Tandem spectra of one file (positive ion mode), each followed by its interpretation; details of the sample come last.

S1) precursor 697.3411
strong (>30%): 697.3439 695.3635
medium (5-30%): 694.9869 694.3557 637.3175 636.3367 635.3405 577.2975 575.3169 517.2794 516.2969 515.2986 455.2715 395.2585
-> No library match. Formula: undetermined. Neutral losses: C2H4O2 to 637.3175. Retention 6.0 min.

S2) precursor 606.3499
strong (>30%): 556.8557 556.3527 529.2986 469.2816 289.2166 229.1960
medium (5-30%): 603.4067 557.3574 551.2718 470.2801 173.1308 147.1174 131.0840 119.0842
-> Tentative composition C29H52NO12+. A better scan would help confirm this. Retention 6.0 min.

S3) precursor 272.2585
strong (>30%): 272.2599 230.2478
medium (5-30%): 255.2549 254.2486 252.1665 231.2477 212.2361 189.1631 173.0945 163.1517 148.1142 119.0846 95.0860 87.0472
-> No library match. Formula candidates: C16H34NO2+, score 0.60. If right, neutral C16H33NO2, [M+H]+. Assuming C16H34NO2+: assigned ions: 230.2478 C14H32NO+, 212.2361 C14H30N+, 119.0846 C9H11+, 95.0860 C7H11+. Neutral losses: C2H2O to 230.2478, C2H4O2 to 212.2361. Retention 6.0 min.

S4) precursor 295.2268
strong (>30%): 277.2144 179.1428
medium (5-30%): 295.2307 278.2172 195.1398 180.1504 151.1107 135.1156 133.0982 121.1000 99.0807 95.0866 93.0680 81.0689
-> Ion formula C18H31O3+; adduct and structure open. A better scan would help confirm this. (p = 0.98). Retention 6.1 min.
Annotated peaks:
  81.0689 C6H9+
  99.0807 C6H11O+ (C12H20O2 lost)
  121.1000 C9H13+ (C9H18O3 lost)
  135.1156 C10H15+ (C8H16O3 lost)
  151.1107 C10H15O+ (C8H16O2 lost)
  179.1428 C12H19O+ (C6H12O2 lost)

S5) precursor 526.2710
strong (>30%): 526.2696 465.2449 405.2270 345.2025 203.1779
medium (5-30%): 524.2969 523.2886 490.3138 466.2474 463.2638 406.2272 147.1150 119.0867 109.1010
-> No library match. Formula: undetermined. Low-mass fragments fit 109.1010 C8H13+. Retention 5.9 min.

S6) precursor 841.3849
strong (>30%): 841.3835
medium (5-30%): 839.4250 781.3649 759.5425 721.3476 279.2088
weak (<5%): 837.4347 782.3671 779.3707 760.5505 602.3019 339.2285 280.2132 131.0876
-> Tentative composition C39H62NaO18+. This ion alone may not settle the call. Retention 6.0 min.

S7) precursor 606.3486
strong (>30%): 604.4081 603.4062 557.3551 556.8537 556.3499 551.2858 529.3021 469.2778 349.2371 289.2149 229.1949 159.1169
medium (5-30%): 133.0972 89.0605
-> Tentative composition C29H52NO12+. A better scan would help confirm this. Retention 6.0 min.

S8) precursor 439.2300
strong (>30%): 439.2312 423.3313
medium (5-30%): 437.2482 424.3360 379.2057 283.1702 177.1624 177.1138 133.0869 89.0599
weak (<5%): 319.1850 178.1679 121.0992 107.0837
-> Tentative composition C21H36NaO8+. A better scan would help confirm this. Retention 5.9 min.

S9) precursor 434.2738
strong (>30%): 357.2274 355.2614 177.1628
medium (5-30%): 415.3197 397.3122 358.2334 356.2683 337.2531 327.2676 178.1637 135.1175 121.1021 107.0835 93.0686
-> Tentative composition C21H40NO8+. (p = 0.74). Retention 5.9 min.
Annotated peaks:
  135.1175 C10H15+
  177.1628 C13H21+
  357.2274 C19H33O6+ (C2H7NO2 lost)

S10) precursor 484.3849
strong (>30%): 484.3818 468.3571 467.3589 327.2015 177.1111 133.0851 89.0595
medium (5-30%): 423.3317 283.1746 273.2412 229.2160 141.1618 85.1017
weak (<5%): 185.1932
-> Ion formula C24H54NO8+; adduct and structure open. Likely class: Organooxygen compounds. (p = 0.99). Retention 5.9 min.
Annotated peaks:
  85.1017 C6H13+
  89.0595 C4H9O2+
  133.0851 C6H13O3+
  177.1111 C8H17O4+
  229.2160 C14H29O2+
  283.1746 C12H27O7+
  327.2015 C14H31O8+ (C10H23N lost)
  423.3317 C22H47O7+ (C2H7NO lost)
  484.3818 C24H54NO8+ precursor

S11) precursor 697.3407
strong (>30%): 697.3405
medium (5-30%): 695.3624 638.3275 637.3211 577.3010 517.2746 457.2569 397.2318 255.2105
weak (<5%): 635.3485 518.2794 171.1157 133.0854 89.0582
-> Tentative composition C33H54NaO14+. A better scan would help confirm this. Retention 6.1 min.

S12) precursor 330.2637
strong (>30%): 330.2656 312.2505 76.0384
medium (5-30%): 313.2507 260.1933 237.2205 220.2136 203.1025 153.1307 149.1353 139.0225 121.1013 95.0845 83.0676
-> Ion formula C18H36NO4+; adduct and structure open. Retention 6.0 min.

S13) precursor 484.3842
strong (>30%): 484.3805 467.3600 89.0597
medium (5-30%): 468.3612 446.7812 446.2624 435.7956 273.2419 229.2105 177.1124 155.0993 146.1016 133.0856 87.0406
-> Tentative composition C24H54NO8+. A better scan would help confirm this. Retention 5.9 min.

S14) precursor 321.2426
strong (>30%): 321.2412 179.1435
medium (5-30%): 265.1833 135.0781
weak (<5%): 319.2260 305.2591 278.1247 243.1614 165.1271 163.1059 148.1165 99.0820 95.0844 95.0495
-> Likely formula C20H32O3 ([M+H]+, ion C20H33O3+). (p = 0.71). Retention 6.0 min.
Annotated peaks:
  95.0495 C6H7O+
  95.0844 C7H11+
  165.1271 C11H17O+ (C9H16O2 lost)
  179.1435 C12H19O+ (C8H14O2 lost)
  321.2412 C20H33O3+ precursor

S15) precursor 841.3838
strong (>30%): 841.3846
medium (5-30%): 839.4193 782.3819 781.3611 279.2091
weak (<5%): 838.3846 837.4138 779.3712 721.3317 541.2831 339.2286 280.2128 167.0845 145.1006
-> Tentative composition C39H62NaO18+. This ion alone may not settle the call. Retention 6.0 min.

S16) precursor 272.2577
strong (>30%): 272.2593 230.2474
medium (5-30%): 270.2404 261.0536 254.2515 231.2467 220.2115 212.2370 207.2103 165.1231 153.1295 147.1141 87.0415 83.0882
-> Ion formula C16H34NO2+; adduct and structure open. A better scan would help confirm this. (p = 0.94). Retention 6.1 min.
Annotated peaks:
  207.2103 C15H27+ (CH7NO2 lost)
  212.2370 C14H30N+ (C2H4O2 lost)
  230.2474 C14H32NO+ (C2H2O lost)
  272.2593 C16H34NO2+ precursor

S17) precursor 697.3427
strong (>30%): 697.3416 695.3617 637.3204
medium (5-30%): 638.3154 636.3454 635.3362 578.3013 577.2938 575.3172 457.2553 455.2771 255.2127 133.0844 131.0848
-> Tentative composition C33H54NaO14+. A better scan would help confirm this. Retention 6.0 min.

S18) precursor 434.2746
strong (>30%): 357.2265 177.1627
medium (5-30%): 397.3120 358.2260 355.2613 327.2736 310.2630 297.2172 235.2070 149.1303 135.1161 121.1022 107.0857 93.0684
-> Likely formula C21H36O8 ([M+NH4]+, ion C21H40NO8+). (p = 0.78). Retention 6.0 min.
Annotated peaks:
  107.0857 C8H11+
  135.1161 C10H15+
  177.1627 C13H21+
  357.2265 C19H33O6+ (C2H7NO2 lost)

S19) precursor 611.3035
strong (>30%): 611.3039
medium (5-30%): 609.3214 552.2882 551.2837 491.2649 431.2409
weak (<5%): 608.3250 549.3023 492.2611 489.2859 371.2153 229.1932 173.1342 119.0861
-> Tentative composition C29H48NaO12+. A better scan would help confirm this. Retention 6.0 min.

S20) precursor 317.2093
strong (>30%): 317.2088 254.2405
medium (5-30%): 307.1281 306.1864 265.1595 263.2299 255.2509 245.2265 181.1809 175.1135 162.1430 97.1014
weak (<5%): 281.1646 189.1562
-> Tentative composition C18H30NaO3+. This ion alone may not settle the call. Retention 6.1 min.

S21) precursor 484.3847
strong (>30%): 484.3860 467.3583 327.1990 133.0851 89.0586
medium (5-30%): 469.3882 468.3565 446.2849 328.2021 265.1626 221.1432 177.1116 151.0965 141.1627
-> Tentative composition C24H54NO8+. A better scan would help confirm this. (p = 0.73). Retention 5.9 min.
Annotated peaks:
  89.0586 C4H9O2+
  133.0851 C6H13O3+
  141.1627 C10H21+
  151.0965 C6H15O4+
  177.1116 C8H17O4+
  467.3583 C24H51O8+ (NH3 lost)
  484.3860 C24H54NO8+ precursor
Ranked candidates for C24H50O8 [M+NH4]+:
  CCCCCCCCCCOCCOCCOCCOCCOCCOCCOCCO 0.27
  CCCCCCCCCCC(O)COCCOCCOCCOCCOCCOCCO 0.04
  none of these 0.69

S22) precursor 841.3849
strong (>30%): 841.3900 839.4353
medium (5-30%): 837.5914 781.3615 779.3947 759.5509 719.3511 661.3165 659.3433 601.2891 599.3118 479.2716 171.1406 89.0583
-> Tentative composition C39H62NaO18+. This ion alone may not settle the call. Retention 5.9 min.

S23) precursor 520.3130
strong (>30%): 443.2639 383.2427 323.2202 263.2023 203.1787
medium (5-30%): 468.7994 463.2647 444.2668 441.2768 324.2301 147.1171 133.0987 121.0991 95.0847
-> Tentative composition C25H46NO10+. A better scan would help confirm this. (p = 0.88). Retention 5.9 min.
Annotated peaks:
  95.0847 C7H11+
  147.1171 C11H15+
  203.1787 C15H23+
  323.2202 C19H31O4+ (C6H15NO6 lost)
  383.2427 C21H35O6+ (C4H11NO4 lost)
  443.2639 C23H39O8+ (C2H7NO2 lost)

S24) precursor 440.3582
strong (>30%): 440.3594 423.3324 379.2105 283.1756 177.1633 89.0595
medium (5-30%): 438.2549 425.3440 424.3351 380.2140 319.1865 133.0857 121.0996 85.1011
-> Ion formula C22H50NO7+; adduct and structure open. Retention 5.9 min.

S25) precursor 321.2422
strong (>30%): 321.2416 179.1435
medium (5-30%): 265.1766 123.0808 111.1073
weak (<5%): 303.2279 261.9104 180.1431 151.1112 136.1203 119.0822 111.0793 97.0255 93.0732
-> Likely formula C20H32O3 ([M+H]+, ion C20H33O3+). (p = 0.78). Retention 6.0 min.
Annotated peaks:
  111.0793 C7H11O+
  123.0808 C8H11O+ (C12H22O2 lost)
  151.1112 C10H15O+ (C10H18O2 lost)
  179.1435 C12H19O+ (C8H14O2 lost)
  321.2416 C20H33O3+ precursor
Ranked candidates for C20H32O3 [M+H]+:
  cladiellisin, C=C1CC2OC(C3C(C(C)C)CCC(=C)C23)C(C)(O)CCC1O 0.05
  cladieunicellin A, C=C1CC2OC(C3C(C(C)C)CC=C(C)C23)C(C)(O)CCC1O 0.04
  none of these 0.91

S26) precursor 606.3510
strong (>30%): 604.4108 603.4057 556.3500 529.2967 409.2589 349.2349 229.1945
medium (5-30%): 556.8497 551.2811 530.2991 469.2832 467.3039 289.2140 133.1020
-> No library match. Formula: undetermined. Retention 6.0 min.

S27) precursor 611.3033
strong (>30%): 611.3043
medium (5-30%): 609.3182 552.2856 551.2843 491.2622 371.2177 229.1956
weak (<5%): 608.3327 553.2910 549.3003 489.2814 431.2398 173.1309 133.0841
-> Tentative composition C29H48NaO12+. A better scan would help confirm this. (p = 0.80). Retention 6.0 min.
Annotated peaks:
  371.2177 C21H32NaO4+
  431.2398 C23H36NaO6+ (C6H12O6 lost)
  489.2814 C26H42NaO7+ (C3H6O5 lost)
  549.3003 C28H46NaO9+ (CH2O3 lost)
  551.2843 C29H43O10+ (H5NaO2 lost)
  611.3043 C29H48NaO12+ precursor

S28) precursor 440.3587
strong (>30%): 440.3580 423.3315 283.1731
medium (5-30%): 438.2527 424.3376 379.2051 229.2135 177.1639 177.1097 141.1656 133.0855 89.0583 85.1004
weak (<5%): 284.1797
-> Likely formula C22H46O7 ([M+NH4]+, ion C22H50NO7+). Likely class: Organooxygen compounds. A better scan would help confirm this. (p = 0.91). Retention 5.9 min.
Annotated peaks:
  85.1004 C6H13+
  133.0855 C6H13O3+
  177.1639 C13H21+
  423.3315 C22H47O7+ (NH3 lost)
  440.3580 C22H50NO7+ precursor
Ranked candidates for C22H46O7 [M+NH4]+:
  CCCCCCCCCCOCCOCCOCCOCCOCCOCCO 0.37
  CCCCCCCCC(C)OCCOCCOCCOCCOCCOCCO (in silico) 0.04
  CCCCCC(CCC)COCCOCCOCCOCCOCCOCCO 0.04
  none of these 0.55

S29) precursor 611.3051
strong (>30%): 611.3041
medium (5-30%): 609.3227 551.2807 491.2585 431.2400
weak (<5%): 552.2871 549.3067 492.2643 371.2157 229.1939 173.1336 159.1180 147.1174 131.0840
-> Tentative composition C29H48NaO12+. A better scan would help confirm this. Retention 6.0 min.

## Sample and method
Organism or sample type: Homo sapiens
Mass spectrometer: maXis impact HD
Method: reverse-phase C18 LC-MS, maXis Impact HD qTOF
Extract: 90% ethanol-water
Material: stool (fecal swab)
Title: American Gut Phase 1 - Metabolomics
Repository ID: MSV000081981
